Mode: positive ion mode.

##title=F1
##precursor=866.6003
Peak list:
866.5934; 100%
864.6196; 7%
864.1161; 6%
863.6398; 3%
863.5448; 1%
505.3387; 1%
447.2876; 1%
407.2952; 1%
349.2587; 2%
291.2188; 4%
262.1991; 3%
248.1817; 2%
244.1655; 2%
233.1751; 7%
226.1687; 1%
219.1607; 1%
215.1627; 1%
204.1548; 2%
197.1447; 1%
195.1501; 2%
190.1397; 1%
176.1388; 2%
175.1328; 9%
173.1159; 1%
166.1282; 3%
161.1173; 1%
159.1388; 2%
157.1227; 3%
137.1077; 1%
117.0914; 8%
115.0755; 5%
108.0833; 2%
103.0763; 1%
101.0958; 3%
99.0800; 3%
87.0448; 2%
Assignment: Fragments with one fitting formula: 161.1173 C8H17O3+, 157.1227 C9H17O2+, 137.1077 C8H13N2+, 117.0914 C6H13O2+, 115.0755 C6H11O2+, 101.0958 C6H13O+, 99.0800 C6H11O+. Elutes at 8.5 min.

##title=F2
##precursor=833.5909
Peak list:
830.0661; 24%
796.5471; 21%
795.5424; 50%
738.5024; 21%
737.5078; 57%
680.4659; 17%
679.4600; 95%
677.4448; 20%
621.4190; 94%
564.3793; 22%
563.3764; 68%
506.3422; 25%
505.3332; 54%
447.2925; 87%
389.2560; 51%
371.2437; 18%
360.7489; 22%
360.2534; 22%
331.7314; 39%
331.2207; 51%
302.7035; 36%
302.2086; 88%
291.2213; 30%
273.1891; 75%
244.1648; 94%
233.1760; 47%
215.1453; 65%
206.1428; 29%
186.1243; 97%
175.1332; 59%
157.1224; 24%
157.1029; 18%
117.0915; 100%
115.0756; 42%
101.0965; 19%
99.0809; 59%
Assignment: Fragments with one fitting formula: 157.1224 C9H17O2+, 117.0915 C6H13O2+, 115.0756 C6H11O2+, 101.0965 C6H13O+, 99.0809 C6H11O+. Elutes at 8.6 min.

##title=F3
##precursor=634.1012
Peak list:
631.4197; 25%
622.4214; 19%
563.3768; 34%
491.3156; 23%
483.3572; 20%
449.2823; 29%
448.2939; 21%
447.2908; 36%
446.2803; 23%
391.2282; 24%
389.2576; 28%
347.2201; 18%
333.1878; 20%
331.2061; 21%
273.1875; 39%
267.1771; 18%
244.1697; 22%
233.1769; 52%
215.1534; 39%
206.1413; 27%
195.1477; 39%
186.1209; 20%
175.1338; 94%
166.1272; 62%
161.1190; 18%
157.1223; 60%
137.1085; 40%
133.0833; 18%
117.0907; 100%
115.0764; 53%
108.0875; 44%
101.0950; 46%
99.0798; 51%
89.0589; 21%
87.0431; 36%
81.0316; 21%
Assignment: Fragments with one fitting formula: 157.1223 C9H17O2+, 117.0907 C6H13O2+. Elutes at 8.6 min.

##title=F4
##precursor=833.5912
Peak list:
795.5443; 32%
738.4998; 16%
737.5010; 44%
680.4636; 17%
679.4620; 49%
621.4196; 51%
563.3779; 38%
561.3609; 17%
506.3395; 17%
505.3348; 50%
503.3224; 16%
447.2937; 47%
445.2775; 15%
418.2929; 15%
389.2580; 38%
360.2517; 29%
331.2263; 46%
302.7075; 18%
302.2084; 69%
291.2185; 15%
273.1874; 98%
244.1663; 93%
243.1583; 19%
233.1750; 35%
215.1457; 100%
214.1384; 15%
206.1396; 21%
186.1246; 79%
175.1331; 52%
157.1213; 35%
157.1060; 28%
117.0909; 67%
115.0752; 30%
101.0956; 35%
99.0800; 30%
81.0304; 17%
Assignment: Fragments with one fitting formula: 117.0909 C6H13O2+, 115.0752 C6H11O2+. Elutes at 8.6 min.

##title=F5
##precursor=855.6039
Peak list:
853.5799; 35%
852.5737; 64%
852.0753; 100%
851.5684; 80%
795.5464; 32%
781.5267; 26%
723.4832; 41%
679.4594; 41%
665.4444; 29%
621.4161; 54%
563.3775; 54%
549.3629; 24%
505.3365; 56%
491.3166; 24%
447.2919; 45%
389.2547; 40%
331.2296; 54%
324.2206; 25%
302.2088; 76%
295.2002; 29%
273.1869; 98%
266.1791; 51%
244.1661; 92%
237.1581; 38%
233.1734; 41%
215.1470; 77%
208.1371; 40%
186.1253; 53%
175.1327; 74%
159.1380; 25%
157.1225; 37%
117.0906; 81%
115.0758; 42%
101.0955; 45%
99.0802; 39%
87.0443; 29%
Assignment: Fragments with one fitting formula: 159.1380 C9H19O2+, 157.1225 C9H17O2+, 117.0906 C6H13O2+, 115.0758 C6H11O2+, 99.0802 C6H11O+, 87.0443 C4H7O2+. Elutes at 8.6 min.

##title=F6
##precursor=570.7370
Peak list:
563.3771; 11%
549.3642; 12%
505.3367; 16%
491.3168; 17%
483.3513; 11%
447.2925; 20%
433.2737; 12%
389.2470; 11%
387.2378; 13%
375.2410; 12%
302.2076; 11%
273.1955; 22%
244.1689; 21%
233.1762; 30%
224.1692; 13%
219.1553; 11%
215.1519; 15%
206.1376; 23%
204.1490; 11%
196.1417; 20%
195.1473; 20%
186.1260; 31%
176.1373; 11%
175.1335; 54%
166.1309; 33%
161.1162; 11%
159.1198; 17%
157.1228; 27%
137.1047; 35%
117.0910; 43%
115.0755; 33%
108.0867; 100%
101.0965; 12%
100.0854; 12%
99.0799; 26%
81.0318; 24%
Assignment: Fragments with one fitting formula: 157.1228 C9H17O2+, 117.0910 C6H13O2+, 115.0755 C6H11O2+, 101.0965 C6H13O+. Elutes at 8.6 min.

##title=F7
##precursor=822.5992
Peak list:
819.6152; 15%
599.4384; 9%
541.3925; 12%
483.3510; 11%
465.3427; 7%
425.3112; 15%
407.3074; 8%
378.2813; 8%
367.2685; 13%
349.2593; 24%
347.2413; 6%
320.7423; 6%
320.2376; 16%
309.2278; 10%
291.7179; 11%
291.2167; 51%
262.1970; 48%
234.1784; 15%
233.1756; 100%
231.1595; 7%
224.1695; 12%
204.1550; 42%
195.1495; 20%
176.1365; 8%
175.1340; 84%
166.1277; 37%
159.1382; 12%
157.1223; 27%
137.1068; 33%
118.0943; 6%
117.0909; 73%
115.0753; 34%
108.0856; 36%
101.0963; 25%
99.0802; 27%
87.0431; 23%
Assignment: Tentative composition C47H85NO8P+. This scan alone may not settle the call. Elutes at 8.6 min.

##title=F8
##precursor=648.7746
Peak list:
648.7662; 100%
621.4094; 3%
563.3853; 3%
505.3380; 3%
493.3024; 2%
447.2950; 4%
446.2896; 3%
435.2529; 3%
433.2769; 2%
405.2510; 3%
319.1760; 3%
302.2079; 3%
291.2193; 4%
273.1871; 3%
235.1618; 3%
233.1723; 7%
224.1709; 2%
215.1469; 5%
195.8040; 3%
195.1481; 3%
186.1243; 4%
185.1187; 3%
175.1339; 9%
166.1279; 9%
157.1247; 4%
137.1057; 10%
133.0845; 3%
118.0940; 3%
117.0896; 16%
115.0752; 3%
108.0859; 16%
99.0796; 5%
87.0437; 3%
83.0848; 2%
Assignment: Fragments with one fitting formula: 115.0752 C6H11O2+, 87.0437 C4H7O2+. Elutes at 8.6 min.

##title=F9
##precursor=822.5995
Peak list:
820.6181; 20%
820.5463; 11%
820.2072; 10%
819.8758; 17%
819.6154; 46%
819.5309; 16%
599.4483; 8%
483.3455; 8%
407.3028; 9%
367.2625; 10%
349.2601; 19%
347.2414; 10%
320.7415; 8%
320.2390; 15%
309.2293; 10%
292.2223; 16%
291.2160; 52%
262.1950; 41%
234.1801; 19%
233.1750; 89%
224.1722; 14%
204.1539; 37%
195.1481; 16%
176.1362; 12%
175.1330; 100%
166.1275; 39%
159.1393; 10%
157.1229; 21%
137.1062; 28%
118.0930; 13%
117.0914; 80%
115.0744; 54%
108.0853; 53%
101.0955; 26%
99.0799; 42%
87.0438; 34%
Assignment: Tentative composition C47H85NO8P+. Elutes at 8.6 min.
Fragment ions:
87.0438 C4H7O2+
99.0799 C6H11O+
101.0955 C6H13O+
115.0744 C6H11O2+
117.0914 C6H13O2+
157.1229 C9H17O2+
175.1330 C9H19O3+
233.1750 C12H25O4+
291.2160 C15H31O5+
349.2601 C21H35NO3+•
367.2625 C25H35O2+

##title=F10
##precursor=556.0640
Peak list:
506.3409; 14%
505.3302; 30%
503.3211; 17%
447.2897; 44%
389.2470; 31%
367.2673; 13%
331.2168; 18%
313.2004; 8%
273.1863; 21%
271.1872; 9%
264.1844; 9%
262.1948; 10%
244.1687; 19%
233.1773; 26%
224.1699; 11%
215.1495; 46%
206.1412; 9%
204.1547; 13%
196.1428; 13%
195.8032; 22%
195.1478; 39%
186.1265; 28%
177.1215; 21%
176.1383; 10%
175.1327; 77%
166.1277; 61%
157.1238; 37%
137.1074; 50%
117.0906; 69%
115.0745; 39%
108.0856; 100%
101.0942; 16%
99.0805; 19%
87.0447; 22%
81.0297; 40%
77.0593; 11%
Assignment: Fragments with one fitting formula: 137.1074 C8H13N2+, 117.0906 C6H13O2+, 99.0805 C6H11O+, 77.0593 C3H9O2+. Elutes at 8.6 min.

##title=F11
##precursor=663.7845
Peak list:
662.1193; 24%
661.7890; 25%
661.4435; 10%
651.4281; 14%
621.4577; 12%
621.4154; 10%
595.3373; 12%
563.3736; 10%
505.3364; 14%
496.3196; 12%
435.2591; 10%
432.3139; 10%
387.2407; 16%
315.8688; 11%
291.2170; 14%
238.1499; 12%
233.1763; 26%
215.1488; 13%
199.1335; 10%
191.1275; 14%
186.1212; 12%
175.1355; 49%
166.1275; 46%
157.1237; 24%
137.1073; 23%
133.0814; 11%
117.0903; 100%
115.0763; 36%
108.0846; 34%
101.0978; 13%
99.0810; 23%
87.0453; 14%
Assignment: Fragments with one fitting formula: 137.1073 C8H13N2+, 99.0810 C6H11O+. Elutes at 8.6 min.

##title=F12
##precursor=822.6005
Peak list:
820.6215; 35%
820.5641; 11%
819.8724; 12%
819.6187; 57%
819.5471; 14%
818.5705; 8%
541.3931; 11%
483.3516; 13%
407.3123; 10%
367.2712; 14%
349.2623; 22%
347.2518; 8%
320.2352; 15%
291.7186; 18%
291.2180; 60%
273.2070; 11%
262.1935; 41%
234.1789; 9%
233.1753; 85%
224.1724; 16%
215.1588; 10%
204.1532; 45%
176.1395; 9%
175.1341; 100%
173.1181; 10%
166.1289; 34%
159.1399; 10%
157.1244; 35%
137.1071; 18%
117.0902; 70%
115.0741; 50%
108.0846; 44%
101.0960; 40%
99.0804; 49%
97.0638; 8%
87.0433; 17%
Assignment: Tentative composition C47H85NO8P+. This scan alone may not settle the call. Elutes at 8.6 min.

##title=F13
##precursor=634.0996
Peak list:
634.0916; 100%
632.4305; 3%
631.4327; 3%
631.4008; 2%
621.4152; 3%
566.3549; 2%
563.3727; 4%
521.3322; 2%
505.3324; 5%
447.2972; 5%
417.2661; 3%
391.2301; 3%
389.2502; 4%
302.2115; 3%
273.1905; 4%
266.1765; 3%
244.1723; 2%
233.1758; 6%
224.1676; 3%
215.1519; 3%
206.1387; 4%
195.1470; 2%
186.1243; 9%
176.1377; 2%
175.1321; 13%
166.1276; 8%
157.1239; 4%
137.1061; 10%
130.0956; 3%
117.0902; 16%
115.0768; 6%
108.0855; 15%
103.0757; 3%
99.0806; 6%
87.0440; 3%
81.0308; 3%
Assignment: Fragments with one fitting formula: 103.0757 C5H11O2+, 99.0806 C6H11O+, 87.0440 C4H7O2+. Elutes at 8.6 min.

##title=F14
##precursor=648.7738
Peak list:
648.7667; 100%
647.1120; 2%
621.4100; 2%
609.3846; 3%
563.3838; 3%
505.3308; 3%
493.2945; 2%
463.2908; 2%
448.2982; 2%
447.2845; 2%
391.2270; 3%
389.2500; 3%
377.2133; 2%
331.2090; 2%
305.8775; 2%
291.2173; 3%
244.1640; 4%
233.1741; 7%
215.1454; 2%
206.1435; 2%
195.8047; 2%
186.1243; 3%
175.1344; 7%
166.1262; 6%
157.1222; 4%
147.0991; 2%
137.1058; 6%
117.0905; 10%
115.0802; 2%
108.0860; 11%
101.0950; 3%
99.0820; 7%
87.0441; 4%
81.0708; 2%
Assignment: Fragments with one fitting formula: 157.1222 C9H17O2+, 87.0441 C4H7O2+. Elutes at 8.6 min.

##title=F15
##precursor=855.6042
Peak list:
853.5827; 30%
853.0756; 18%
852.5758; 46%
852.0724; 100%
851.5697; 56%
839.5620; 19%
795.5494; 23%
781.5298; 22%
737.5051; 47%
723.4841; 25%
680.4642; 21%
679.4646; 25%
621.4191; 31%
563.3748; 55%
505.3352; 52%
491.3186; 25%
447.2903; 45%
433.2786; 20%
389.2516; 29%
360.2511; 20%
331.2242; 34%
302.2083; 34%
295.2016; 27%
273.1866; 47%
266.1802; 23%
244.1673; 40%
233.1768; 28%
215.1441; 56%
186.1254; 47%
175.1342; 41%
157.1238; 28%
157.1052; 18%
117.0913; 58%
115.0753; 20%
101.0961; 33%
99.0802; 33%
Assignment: Fragments with one fitting formula: 117.0913 C6H13O2+, 115.0753 C6H11O2+, 101.0961 C6H13O+, 99.0802 C6H11O+. Elutes at 8.5 min.

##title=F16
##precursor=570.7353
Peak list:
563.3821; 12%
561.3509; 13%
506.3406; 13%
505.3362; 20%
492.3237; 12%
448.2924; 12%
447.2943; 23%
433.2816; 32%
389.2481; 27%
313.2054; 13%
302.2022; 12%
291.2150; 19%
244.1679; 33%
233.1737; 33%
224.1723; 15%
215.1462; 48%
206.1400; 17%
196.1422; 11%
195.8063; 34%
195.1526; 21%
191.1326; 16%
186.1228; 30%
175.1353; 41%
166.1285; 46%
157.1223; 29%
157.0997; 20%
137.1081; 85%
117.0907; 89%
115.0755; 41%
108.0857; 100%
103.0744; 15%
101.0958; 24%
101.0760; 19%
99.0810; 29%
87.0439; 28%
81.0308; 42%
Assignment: Fragments with one fitting formula: 157.1223 C9H17O2+, 117.0907 C6H13O2+, 115.0755 C6H11O2+, 101.0958 C6H13O+, 99.0810 C6H11O+, 87.0439 C4H7O2+. Elutes at 8.6 min.
